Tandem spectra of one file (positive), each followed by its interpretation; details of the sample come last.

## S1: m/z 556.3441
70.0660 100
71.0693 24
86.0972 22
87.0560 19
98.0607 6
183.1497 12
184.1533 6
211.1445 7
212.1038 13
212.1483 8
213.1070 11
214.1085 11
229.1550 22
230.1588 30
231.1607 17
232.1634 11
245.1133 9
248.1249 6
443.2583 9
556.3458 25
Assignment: By mass alone: 98.0607 C5H8NO+, 87.0560 C3H7N2O+, 86.0972 C5H12N+. Often a marker: 86.0972 (leucine or isoleucine immonium); isomers are possible. RT = 454 s

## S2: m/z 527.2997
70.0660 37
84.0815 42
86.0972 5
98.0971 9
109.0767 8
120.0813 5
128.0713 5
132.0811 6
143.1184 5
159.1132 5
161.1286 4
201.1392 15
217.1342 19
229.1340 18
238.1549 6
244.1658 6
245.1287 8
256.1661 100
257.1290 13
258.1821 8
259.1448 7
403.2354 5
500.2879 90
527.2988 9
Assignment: By mass alone: 132.0811 C9H10N+, 109.0767 C6H9N2+, 98.0971 C6H12N+, 86.0972 C5H12N+, 84.0815 C5H10N+. Often a marker: 84.0815 (lysine or pipecolate immonium); isomers are possible. RT = 456 s

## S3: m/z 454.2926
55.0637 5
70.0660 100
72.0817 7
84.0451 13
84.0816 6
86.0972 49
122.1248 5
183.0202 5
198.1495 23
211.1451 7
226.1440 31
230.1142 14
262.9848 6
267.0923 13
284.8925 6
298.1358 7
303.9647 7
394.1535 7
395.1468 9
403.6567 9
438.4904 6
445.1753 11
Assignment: Likely formula C23H39N3O6 ([M+H]+, ion C23H40N3O6+). RT = 457 s

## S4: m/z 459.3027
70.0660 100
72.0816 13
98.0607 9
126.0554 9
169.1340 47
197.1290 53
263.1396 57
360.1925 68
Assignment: By mass alone: 169.1340 C9H17N2O+, 126.0554 C6H8NO2+, 98.0607 C5H8NO+. RT = 457 s

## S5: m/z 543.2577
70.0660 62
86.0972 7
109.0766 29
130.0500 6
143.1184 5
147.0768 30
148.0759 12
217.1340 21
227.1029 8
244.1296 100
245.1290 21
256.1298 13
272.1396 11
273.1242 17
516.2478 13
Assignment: Losses from the precursor: HCN to 516.2478. By mass alone: 148.0759 C9H10NO+, 147.0768 C5H11N2O3+, 130.0500 C5H8NO3+, 109.0766 C6H9N2+, 86.0972 C5H12N+. RT = 458 s

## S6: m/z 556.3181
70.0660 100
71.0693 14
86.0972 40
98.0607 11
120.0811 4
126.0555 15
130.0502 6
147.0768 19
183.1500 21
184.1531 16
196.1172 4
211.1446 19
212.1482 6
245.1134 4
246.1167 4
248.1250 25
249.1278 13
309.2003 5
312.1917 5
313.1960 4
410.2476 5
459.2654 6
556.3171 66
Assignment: Likely formula C25H42N6O8 ([M+H]+, ion C25H43N6O8+). What was isolated is the M+1 isotope of that ion. RT = 459 s

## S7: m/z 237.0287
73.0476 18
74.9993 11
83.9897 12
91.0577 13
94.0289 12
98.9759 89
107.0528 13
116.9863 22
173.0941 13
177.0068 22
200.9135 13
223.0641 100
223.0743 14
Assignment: Reads as siloxane background ion. RT = 466 s

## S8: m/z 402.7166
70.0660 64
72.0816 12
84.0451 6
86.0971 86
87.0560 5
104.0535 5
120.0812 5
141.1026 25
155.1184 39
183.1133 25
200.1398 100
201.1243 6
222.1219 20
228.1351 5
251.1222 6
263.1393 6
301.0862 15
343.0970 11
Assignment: By mass alone: 155.1184 C8H15N2O+, 141.1026 C7H13N2O+, 120.0812 C8H10N+, 86.0971 C5H12N+, 84.0451 C4H6NO+. Often a marker: 86.0971 (leucine or isoleucine immonium); isomers are possible. RT = 467 s

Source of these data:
Organism or sample type: Pseudomonas baetica
MS platform: Q Exactive
Study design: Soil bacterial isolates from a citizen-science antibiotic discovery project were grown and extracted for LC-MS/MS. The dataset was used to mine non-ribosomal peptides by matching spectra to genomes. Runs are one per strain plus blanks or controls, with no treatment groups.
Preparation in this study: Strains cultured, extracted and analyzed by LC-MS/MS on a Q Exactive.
Sample metadata: strain: 04-6(1)
Dataset: Tiny Earth JGI strains Batch 1
